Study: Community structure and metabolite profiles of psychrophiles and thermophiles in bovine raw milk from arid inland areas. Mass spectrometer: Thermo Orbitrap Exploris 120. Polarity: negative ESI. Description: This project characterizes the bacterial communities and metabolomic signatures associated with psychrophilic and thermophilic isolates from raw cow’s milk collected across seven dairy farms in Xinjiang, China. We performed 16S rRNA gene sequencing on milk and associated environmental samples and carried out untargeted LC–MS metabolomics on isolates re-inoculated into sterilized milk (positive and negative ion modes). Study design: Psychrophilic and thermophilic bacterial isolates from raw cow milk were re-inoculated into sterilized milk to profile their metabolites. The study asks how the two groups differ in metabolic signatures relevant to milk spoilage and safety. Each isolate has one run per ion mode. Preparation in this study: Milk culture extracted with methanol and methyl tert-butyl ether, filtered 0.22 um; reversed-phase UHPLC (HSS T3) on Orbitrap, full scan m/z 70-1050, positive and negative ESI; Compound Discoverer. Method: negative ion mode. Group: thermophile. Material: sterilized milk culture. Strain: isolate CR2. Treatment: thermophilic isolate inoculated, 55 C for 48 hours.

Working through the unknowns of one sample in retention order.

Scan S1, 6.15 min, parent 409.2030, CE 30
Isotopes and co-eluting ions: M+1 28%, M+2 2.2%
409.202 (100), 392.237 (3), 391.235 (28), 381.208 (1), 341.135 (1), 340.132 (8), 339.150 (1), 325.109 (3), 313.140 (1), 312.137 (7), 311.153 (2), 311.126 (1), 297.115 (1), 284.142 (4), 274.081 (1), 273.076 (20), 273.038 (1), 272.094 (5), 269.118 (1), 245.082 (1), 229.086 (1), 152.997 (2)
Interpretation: Ion formula probably C25H29O5-.

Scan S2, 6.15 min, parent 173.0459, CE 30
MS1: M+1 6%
173.046 (100, C7H9O5- (precursor)), 154.948 (92), 145.051 (21, C6H9O4- (loss of CO)), 129.057 (88, C6H9O3- (loss of CO2)), 129.020 (33, C5H5O4- (loss of C2H4O)), 111.045 (83, C6H7O2- (loss of CH2O3)), 101.025 (17, C4H5O3- (loss of C3H4O2)), 85.066 (21, C5H9O- (loss of C2O4)), 85.030 (50, C4H5O2- (loss of C3H4O3)), 80.989 (12), 80.027 (10, C5H4O-•), 59.014 (13, C2H3O2- (loss of C5H6O3)), 52.014 (11)
Interpretation: Likely formula C7H10O5 ([M-H]-, ion C7H9O5-).
Structure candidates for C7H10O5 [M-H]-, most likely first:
- 2-Oxoheptanedioic acid, O=C(O)CCCCC(=O)C(=O)O (0.30)
- C=C(C(=O)O)C(O)CCC(=O)O (in silico) (0.05)
- 2-(2-oxoethyl)pentanedioic acid, O=CCC(CCC(=O)O)C(=O)O (0.04)
- O=C(O)CCC1OC(=O)CC1O (in silico) (0.03)
- something else (0.58)

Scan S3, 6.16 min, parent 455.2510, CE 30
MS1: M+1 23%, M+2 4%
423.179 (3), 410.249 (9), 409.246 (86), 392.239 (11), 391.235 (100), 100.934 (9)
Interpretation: Mass differences fit CH2O2 to 409.246, CH2O2 + H2O to 391.235. No confident formula. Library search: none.

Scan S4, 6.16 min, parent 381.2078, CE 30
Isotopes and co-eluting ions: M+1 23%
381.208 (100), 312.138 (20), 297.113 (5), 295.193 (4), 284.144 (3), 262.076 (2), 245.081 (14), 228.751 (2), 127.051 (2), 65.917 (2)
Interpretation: Ion formula C24H29O4-; adduct and structure open. A better scan would help confirm this.

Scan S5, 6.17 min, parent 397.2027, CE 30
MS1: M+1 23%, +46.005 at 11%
397.203 (100, C24H29O5- (precursor)), 379.194 (5, C24H27O4- (loss of H2O)), 328.132 (3, C19H20O5-•), 306.752 (2), 261.078 (3, C14H13O5- (loss of C10H16)), 249.234 (2), 245.082 (3, C14H13O4- (loss of C10H16O)), 193.808 (2), 112.895 (2)
Interpretation: Ion formula probably C24H29O5-.

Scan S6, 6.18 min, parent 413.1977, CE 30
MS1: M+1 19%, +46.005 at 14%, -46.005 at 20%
413.198 (100, C24H29O6- (precursor)), 395.189 (4, C24H27O5- (loss of H2O)), 261.077 (25, C14H13O5- (loss of C10H16O)), 217.255 (4), 63.967 (4)
Interpretation: Ion formula probably C24H29O6-. Likely class: Coumarins and derivatives.

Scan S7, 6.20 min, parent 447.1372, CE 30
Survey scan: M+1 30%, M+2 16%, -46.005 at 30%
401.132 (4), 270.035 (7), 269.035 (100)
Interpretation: Candidate ion formulas, none certain: C16H23N4O11-, score 0.10. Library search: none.

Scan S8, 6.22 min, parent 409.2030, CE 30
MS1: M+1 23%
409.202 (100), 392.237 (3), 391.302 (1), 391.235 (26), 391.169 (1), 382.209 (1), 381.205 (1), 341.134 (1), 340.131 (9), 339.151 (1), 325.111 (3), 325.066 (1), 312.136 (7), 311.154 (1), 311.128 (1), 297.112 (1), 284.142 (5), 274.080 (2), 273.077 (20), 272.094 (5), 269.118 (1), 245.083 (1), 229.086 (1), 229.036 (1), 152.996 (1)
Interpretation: Ion formula probably C25H29O5-.

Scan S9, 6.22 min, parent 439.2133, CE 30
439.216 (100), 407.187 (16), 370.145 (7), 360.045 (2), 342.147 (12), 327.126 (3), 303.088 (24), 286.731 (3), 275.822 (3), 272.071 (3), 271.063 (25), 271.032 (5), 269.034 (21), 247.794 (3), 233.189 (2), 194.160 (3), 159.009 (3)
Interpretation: Likely formula C26H32O6 ([M-H]-, ion C26H31O6-). The spectrum may be mixed.

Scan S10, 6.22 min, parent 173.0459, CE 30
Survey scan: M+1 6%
173.046 (100, C7H9O5- (precursor)), 167.831 (17), 154.948 (94), 149.847 (14), 145.051 (25, C6H9O4- (loss of CO)), 129.056 (91, C6H9O3- (loss of CO2)), 129.020 (46, C5H5O4- (loss of C2H4O)), 111.045 (89, C6H7O2- (loss of CH2O3)), 101.025 (34, C4H5O3- (loss of C3H4O2)), 85.066 (17, C5H9O- (loss of C2O4)), 85.030 (44, C4H5O2- (loss of C3H4O3)), 59.014 (18, C2H3O2- (loss of C5H6O3))
Interpretation: Likely formula C7H10O5 ([M-H]-, ion C7H9O5-).
Structure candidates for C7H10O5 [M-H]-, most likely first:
- 2-Oxoheptanedioic acid, O=C(O)CCCCC(=O)C(=O)O (0.30)
- C=C(C(=O)O)C(O)CCC(=O)O (in silico) (0.05)
- 2-(2-oxoethyl)pentanedioic acid, O=CCC(CCC(=O)O)C(=O)O (0.04)
- O=C(O)CCC1OC(=O)CC1O (in silico) (0.03)
- something else (0.58)

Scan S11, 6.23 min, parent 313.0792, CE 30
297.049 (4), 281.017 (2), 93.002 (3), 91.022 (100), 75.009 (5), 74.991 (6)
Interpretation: Candidate ion formulas, none certain: C11H21O6S2-, score 0.78; C14H18ClN2O2S-, score 0.21. If right, neutral C11H22O6S2, [M-H]-. If C11H21O6S2-: main product ions: 91.022 C3H7OS-, 75.009 C2H3O3-, 74.991 C2H3OS-. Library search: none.

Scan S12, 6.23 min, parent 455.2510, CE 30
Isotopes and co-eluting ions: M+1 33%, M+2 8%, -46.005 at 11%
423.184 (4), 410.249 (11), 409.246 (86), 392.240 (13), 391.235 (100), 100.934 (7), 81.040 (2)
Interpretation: Mass differences fit CH2O2 to 409.246, CH2O2 + H2O to 391.235. No confident formula. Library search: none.

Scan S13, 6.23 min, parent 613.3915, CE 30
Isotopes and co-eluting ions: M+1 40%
613.391 (100, C40H53O5- (precursor)), 537.209 (3), 477.268 (7), 410.208 (5), 409.203 (43, C25H29O5-), 390.969 (4), 381.208 (23, C24H29O4-), 348.921 (2), 312.144 (2), 273.078 (5, C15H13O5-), 198.865 (2), 93.039 (2), 65.957 (2)
Interpretation: Ion formula probably C40H53O5-.

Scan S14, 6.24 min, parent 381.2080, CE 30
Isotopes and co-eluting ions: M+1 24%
381.208 (100, C24H29O4- (precursor)), 348.168 (2), 341.263 (2), 312.138 (19, C19H20O4-•), 297.114 (4, C18H17O4- (loss of C6H12)), 295.193 (23), 284.142 (3, C18H20O3-•), 279.197 (7), 277.181 (5, C17H25O3- (loss of C7H4O)), 245.083 (13, C14H13O4- (loss of C10H16)), 180.062 (2)
Interpretation: Ion formula C24H29O4-; adduct and structure open.

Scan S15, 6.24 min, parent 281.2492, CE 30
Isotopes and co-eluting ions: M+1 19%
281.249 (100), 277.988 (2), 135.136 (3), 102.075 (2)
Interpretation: Ion formula C18H33O2-; adduct and structure open. Possibly formed in the source.

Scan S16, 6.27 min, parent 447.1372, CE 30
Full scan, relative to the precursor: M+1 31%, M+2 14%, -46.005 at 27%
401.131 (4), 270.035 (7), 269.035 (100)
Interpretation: Candidate ion formulas, none certain: C25H20FN2O5-, score 0.46; C19H28ClN2O6S-, score 0.11. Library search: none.
